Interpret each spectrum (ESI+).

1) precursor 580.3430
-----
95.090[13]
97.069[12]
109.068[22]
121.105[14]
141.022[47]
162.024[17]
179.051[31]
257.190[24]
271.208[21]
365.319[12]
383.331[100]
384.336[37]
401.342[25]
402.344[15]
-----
Tentative composition C30H50N3O6S+. This scan alone may not settle the call. Confidence 0.72. It comes off at 6.5 min.
Chance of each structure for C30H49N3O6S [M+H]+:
- CC(C)=CCCC(C)=CCCC(C)=CCCC(C)=CCNC(CCC(=O)NC(CS)C(=O)NCC(=O)O)C(=O)O: 25%
- CC(C)=CCCC(C)=CCCC(C)=CCCC(C)=CCSCC(NC(=O)CCC(N)C(=O)O)C(=O)NCC(=O)O: 14%
- something else: 61%
Assigned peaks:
- 162.024 C5H8NO3S+
- 257.190 C16H23N3+•
- 271.208 C19H27O+
- 365.319 C22H41N2O2+
- 383.331 C22H43N2O3+

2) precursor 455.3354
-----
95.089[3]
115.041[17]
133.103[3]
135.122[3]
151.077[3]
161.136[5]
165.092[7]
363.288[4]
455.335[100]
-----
Candidate ion formulas, none certain: C24H48NaO6+ 0.09. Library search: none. It comes off at 7.4 min.

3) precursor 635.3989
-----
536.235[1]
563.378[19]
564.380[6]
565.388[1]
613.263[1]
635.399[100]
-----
C30H60NaO12+; most likely C30H60O12 as [M+Na]+. No structure assigned. Another ion of the same compound would help confirm this. Confidence 0.90. It comes off at 5.8 min.
Assigned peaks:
- 563.378 C27H56NaO10+ (C3H4O2 lost)
- 635.399 precursor

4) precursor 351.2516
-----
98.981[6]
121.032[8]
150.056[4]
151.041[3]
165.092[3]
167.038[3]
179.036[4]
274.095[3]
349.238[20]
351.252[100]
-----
Tentative composition C19H36NaO4+. Another ion of the same compound would help confirm this. It comes off at 6.6 min.

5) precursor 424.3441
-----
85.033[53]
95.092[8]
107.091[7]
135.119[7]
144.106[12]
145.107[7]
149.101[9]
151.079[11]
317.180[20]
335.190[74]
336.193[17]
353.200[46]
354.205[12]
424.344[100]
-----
Tentative composition C25H46NO4+. Some main peaks are unassigned, so the spectrum may be mixed. It comes off at 6.7 min.

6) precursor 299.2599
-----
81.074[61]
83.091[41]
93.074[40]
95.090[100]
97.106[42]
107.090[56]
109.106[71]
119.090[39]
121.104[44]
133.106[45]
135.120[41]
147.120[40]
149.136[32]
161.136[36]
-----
Ion formula C18H35O3+; adduct and structure open. This scan alone may not settle the call. Some main peaks are unassigned, so the spectrum may be mixed. It comes off at 6.8 min.

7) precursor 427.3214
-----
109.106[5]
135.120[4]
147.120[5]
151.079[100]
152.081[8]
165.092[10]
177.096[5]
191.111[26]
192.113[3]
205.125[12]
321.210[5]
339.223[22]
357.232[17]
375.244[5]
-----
C28H43O3+; most likely C28H42O3 as [M+H]+. No structure assigned. Some main peaks are unassigned, so the spectrum may be mixed. It comes off at 7.3 min.

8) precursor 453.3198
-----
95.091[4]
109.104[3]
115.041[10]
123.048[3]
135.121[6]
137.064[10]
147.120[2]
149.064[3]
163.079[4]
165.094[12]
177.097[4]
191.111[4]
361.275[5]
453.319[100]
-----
Ion formula C24H46NaO6+; adduct and structure open. This scan alone may not settle the call. It comes off at 6.9 min.

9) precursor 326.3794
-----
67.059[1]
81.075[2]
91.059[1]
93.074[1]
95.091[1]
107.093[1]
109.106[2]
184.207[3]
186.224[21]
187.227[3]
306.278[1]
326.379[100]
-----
[M]+ of C22H48N; a weak lead is Didecyl-dimethylammonium, CCCCCCCCCC[N+](C)(C)CCCCCCCCCC or something close to it. Class: Organonitrogen compounds. This scan alone may not settle the call. Confidence 0.59. It comes off at 7.4 min.
Chance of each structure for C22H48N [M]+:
- Didecyl-dimethylammonium, CCCCCCCCCC[N+](C)(C)CCCCCCCCCC: 59%
- something else: 41%
Assigned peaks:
- 184.207 C12H26N+
- 186.224 C12H28N+
- 326.379 precursor

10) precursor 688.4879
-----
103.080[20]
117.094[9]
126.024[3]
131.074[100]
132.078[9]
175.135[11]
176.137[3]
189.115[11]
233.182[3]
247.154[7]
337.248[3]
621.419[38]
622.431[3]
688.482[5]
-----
Ion formula C33H70NO13+; adduct and structure open. This scan alone may not settle the call. Confidence 0.92. It comes off at 6.1 min.
Assigned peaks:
- 189.115 C9H17O4+

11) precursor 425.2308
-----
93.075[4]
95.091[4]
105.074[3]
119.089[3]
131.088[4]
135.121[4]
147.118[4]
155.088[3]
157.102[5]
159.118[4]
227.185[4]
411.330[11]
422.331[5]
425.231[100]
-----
C24H34NaO5+; most likely C24H34O5 as [M+Na]+. No structure assigned. It comes off at 6.4 min.

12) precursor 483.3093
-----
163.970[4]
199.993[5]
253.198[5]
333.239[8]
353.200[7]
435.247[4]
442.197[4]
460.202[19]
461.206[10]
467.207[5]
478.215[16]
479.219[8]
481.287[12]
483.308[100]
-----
No formula scored well. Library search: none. It comes off at 6.0 min.

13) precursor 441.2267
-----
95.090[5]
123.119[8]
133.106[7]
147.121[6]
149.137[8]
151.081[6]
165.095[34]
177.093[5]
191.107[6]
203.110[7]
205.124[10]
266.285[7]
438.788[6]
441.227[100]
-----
Ion formula C24H34NaO6+; adduct and structure open. This scan alone may not settle the call. It comes off at 7.0 min.

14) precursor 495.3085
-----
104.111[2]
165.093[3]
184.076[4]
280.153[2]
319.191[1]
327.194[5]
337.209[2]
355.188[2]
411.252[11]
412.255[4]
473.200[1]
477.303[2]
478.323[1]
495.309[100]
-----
Precursor loses H2O to 477.303. No formula scored well. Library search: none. It comes off at 6.5 min.

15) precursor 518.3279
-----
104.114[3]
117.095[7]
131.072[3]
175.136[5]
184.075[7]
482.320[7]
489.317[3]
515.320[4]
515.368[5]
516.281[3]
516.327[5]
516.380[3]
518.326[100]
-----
Tentative composition C26H49NO7P+. This scan alone may not settle the call. It comes off at 7.1 min.

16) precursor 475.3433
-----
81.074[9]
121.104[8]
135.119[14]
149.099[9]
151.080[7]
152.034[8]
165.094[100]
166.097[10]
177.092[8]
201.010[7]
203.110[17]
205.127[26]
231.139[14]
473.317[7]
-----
C29H47O5+; most likely C29H46O5 as [M+H]+. No structure assigned. Confidence 0.73. It comes off at 7.0 min.
Chance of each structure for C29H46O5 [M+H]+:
- CC(=CCCC1(C)CCc2c(C)c(O)c(C)c(C)c2O1)CCC=C(C)CCC(O)C(C)(O)CO (in silico): 8%
- CC(=CCCC1(C)CCc2c(C)c(O)c(C)c(C)c2O1)CCCC(C)(O)CCCC(C)C(=O)O (in silico): 3%
- something else: 89%
Assigned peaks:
- 165.094 C10H13O2+
- 177.092 C11H13O2+
- 203.110 C13H15O2+
- 231.139 C15H19O2+

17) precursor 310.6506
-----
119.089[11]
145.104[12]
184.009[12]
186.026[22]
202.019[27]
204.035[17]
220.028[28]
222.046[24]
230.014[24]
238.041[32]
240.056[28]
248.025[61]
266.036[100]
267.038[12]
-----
No formula scored well. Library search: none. It comes off at 6.3 min.

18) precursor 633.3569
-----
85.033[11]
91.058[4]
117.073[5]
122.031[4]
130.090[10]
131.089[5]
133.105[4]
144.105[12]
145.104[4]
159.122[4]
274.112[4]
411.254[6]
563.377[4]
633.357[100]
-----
No formula scored well. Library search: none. It comes off at 6.0 min.

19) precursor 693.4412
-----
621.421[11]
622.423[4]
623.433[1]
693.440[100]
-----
C33H66NaO13+; most likely C33H66O13 as [M+Na]+. No structure assigned. Another ion of the same compound would help confirm this. Confidence 0.89. It comes off at 6.1 min.
Assigned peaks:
- 621.421 C30H62NaO11+ (C3H4O2 lost)
- 693.440 precursor

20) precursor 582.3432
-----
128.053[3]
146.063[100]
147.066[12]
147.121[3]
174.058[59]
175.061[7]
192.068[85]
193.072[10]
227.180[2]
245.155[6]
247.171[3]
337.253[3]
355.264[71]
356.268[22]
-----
Ion formula C34H48NO7+; adduct and structure open. This scan alone may not settle the call. It comes off at 6.3 min.

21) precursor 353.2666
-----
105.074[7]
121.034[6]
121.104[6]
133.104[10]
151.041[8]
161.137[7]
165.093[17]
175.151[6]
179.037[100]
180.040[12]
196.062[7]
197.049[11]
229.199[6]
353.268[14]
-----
Tentative composition C21H37O4+. This scan alone may not settle the call. Some main peaks are unassigned, so the spectrum may be mixed. It comes off at 6.4 min.

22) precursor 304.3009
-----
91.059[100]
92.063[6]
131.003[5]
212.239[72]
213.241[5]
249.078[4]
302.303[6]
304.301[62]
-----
Ion formula C21H38N+; adduct and structure open. This scan alone may not settle the call. It comes off at 6.5 min.

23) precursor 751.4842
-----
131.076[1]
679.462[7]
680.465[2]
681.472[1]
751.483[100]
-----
Tentative composition C36H72NaO14+. Another ion of the same compound would help confirm this. Confidence 0.81. It comes off at 6.4 min.
Assigned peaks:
- 679.462 C33H68NaO12+ (C3H4O2 lost)
- 751.483 precursor

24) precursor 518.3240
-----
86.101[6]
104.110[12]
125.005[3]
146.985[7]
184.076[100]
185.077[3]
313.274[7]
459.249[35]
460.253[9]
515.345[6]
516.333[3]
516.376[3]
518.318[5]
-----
Ion formula C24H50NNaO7P+; adduct and structure open. Class: Glycerophospholipids. This scan alone may not settle the call. Confidence 0.98. It comes off at 6.7 min.
Assigned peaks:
- 146.985 C4H4O4P+

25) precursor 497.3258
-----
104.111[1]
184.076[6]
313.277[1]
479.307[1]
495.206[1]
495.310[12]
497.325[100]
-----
Candidate ion formulas, none certain: C24H50O8P+ 0.11. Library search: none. It comes off at 6.9 min.

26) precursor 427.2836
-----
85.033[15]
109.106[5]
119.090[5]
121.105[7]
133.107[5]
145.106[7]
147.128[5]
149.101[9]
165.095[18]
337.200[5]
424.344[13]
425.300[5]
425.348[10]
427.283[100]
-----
Ion formula C25H40NaO4+; adduct and structure open. Another ion of the same compound would help confirm this. It comes off at 6.8 min.

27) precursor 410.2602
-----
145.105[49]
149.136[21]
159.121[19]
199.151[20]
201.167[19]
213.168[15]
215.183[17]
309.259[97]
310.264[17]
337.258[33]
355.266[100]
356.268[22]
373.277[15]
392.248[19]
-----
Candidate ion formulas, none certain: C25H33FN3O+ 0.70. If right, neutral C25H32FN3O, [M+H]+. If C25H33FN3O+: assigned ions: 337.258 C24H33O+, 309.259 C23H33+, 213.168 C13H22FO+, 145.105 C8H14FO+. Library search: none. It comes off at 5.9 min.

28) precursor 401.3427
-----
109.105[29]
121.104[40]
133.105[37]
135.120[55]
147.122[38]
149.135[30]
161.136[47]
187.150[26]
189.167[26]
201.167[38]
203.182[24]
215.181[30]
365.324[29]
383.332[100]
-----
Ion formula C27H45O2+; adduct and structure open. Some main peaks are unassigned, so the spectrum may be mixed. It comes off at 5.9 min.

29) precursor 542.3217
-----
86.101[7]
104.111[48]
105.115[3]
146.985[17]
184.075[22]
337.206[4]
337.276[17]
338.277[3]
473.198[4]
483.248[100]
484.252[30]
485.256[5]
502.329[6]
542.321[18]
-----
Ion formula C26H50NNaO7P+; adduct and structure open. This scan alone may not settle the call. It comes off at 6.5 min.

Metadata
Sample origin: Mus musculus
Mass spectrometer: impact
Study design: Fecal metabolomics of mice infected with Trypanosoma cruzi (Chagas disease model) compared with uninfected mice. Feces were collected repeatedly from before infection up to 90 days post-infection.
Health: Chagas disease (infected)
Material: feces
Method: LC-MS C18 positive ESI, maXis Impact
Time: day 3 post-infection
Treatment: Trypanosoma cruzi infection (CL+Luc)
Latitude and longitude as deposited: 32.84 N, 117.26 W
Extract: 50% methanol
Infection phase: post
